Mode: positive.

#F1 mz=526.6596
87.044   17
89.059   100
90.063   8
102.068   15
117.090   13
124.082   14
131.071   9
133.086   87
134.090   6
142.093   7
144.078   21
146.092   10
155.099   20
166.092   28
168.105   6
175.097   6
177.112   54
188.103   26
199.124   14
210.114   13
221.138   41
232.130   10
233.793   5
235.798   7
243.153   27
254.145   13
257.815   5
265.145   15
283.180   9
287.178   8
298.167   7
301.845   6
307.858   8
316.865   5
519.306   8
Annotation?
Low-mass fragments fit 131.071 C6H11O3+, 89.059 C4H9O2+, 87.044 C4H7O2+. No formula scored well. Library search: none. Eluted at 3.1 min.

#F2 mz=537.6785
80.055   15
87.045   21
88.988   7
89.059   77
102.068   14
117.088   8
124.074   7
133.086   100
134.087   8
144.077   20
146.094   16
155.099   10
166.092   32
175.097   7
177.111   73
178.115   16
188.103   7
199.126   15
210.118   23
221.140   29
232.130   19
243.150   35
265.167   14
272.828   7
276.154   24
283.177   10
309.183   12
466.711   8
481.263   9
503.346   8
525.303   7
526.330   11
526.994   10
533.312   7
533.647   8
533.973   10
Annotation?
Low-mass fragments fit 89.059 C4H9O2+, 87.045 C4H7O2+. No formula scored well. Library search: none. Eluted at 3.1 min.

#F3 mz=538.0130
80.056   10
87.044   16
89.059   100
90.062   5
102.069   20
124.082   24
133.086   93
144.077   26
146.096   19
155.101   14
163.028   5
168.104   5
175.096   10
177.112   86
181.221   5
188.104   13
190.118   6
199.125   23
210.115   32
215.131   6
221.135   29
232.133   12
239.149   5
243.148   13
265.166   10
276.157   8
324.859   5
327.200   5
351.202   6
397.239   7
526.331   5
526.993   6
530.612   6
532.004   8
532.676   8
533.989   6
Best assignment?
Low-mass fragments fit 146.096 C10H12N+, 89.059 C4H9O2+, 87.044 C4H7O2+. No formula scored well. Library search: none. Eluted at 3.1 min.

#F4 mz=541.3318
80.055   11
87.045   11 C4H7O2+
89.060   100 C4H9O2+
102.067   12
103.041   6
111.075   6
117.088   7
124.081   17
133.087   95
134.089   11
144.077   13
146.096   17
155.099   18
158.091   5
164.104   6
166.090   17
177.111   84
188.103   22
199.126   22
210.116   16
214.125   7
215.126   16
221.138   25 C10H21O5+
243.151   18
245.135   5 C10H22NaO5+
254.144   9
265.165   16 C12H25O6+
279.819   5
283.170   6 C19H23O2+
287.178   6 C22H23+
309.179   6
397.254   5 C20H38NaO6+ loss of C7H12O3
523.315   7
526.676   6
533.651   18
534.000   5
Identity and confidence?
Best ion formula, uncertain: C27H50NaO9+. This spectrum alone may not be enough to confirm it. Estimated probability 0.59. Eluted at 3.1 min.
Ranked candidates for C27H50O9 [M+Na]+: CCCCCCCCC(CC(=O)O)OC(=O)CC(CCCCCCC)OC1OC(C)C(O)C(O)C1O (in silico) 0.08; CCCCCCCC(CC(=O)OC)OC(=O)CC(CCCCCCC)OC1OC(C)C(O)C(O)C1O (in silico) 0.03; none of these 0.89

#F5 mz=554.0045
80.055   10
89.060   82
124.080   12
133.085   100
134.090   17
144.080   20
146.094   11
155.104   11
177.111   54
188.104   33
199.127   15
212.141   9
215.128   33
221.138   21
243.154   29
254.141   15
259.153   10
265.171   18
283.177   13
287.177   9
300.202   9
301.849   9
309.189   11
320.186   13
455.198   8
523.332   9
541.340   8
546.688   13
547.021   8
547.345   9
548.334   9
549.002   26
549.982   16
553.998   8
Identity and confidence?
Low-mass fragments fit 144.080 C10H10N+, 89.060 C4H9O2+. No formula scored well. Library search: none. Eluted at 3.1 min.

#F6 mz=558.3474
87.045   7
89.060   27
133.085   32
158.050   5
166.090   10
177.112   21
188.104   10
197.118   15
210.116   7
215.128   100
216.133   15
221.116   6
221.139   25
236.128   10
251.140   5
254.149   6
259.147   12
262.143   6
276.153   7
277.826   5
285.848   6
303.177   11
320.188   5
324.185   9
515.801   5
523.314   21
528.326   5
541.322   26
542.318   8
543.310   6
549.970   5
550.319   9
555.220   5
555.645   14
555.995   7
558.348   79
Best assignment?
Precursor loses NH3 to 541.322. Low-mass fragments fit 89.060 C4H9O2+, 87.045 C4H7O2+. No formula scored well. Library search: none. Eluted at 3.1 min.

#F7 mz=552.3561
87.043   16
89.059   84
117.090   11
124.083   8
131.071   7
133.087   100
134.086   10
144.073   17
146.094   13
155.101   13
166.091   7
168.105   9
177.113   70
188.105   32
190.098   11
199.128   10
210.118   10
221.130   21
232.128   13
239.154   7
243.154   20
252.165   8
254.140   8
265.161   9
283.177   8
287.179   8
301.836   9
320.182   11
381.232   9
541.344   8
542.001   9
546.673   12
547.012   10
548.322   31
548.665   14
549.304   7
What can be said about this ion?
Low-mass fragments fit 131.071 C6H11O3+, 89.059 C4H9O2+, 87.043 C4H7O2+. No formula scored well. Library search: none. Eluted at 3.1 min.

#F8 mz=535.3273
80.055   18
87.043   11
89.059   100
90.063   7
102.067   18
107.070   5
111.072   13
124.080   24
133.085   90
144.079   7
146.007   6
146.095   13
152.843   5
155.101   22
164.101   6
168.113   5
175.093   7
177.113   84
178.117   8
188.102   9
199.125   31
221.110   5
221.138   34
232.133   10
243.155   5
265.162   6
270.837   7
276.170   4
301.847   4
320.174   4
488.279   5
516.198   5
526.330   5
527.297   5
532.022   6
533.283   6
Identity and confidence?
Low-mass fragments fit 89.059 C4H9O2+, 87.043 C4H7O2+. No formula scored well. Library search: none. Eluted at 3.1 min.

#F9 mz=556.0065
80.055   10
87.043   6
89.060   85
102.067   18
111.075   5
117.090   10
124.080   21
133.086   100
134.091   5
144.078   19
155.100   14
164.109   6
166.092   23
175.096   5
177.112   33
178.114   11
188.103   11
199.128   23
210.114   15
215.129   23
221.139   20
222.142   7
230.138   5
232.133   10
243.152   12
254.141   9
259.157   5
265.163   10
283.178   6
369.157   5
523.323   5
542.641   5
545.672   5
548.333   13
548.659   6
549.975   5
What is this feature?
Low-mass fragments fit 89.060 C4H9O2+, 87.043 C4H7O2+. No formula scored well. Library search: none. Eluted at 3.1 min.

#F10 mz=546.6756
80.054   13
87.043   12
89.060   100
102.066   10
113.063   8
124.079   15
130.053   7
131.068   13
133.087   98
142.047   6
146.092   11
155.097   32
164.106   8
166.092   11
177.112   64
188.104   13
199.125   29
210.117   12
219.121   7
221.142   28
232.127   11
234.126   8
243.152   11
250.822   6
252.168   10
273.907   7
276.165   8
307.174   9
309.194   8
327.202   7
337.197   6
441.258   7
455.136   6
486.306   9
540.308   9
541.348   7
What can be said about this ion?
Low-mass fragments fit 146.092 C5H12N3O2+, 89.060 C4H9O2+. No formula scored well. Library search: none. Eluted at 3.1 min.

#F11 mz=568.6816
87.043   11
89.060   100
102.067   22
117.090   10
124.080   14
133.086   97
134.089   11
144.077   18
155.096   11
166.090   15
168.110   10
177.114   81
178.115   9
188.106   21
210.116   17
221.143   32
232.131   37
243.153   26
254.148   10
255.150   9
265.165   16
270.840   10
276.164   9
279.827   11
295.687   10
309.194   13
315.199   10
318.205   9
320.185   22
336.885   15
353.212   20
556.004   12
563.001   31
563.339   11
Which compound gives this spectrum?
Low-mass fragments fit 89.060 C4H9O2+, 87.043 C4H7O2+. No formula scored well. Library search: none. Eluted at 3.1 min.

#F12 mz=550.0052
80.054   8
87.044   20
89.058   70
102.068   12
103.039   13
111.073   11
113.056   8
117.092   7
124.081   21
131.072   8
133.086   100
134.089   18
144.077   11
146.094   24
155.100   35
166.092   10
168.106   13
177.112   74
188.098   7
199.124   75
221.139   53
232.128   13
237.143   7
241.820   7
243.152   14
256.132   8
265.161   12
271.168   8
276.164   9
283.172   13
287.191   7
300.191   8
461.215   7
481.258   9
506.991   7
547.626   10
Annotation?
Low-mass fragments fit 103.039 C4H7O3+, 87.044 C4H7O2+. No formula scored well. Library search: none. Eluted at 3.2 min.

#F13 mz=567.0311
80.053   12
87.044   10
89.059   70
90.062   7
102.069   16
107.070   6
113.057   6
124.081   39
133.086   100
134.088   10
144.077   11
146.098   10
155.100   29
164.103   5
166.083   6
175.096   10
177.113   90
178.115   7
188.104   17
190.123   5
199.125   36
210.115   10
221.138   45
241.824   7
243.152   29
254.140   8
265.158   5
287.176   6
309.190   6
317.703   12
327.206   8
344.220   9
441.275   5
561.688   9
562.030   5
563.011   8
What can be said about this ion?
Low-mass fragments fit 107.070 C4H11O3+, 89.059 C4H9O2+, 87.044 C4H7O2+. No formula scored well. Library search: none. Eluted at 3.2 min.

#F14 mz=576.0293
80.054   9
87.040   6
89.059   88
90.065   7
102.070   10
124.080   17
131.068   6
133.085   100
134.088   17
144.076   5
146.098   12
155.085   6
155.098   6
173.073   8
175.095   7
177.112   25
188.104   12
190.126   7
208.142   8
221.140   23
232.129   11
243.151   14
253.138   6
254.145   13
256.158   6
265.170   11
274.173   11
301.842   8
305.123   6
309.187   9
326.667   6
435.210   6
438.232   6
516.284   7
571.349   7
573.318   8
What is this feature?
Low-mass fragments fit 155.085 C12H11+, 89.059 C4H9O2+. No formula scored well. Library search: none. Eluted at 3.2 min.

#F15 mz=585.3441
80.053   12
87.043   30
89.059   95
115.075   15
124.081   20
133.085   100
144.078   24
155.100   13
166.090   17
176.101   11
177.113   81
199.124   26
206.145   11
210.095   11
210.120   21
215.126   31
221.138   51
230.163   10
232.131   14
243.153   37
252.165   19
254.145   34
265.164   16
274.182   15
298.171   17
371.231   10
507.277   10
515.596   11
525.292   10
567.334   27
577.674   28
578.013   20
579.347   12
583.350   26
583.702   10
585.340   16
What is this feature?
Best ion formula, uncertain: C27H53O13+. Another ion of the same compound would help confirm this. Eluted at 3.2 min.

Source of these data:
Organism or sample type: Homo sapiens
Acquired on: maXis
Study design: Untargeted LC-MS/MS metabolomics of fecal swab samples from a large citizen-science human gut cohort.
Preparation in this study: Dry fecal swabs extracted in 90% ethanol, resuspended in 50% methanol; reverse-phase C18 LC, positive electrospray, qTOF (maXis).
Material: feces
Extract: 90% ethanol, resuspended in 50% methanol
Clinical group: unhealthy (not otherwise specified)
Dataset: AmericanGut3K dataset
Tags: Fecal
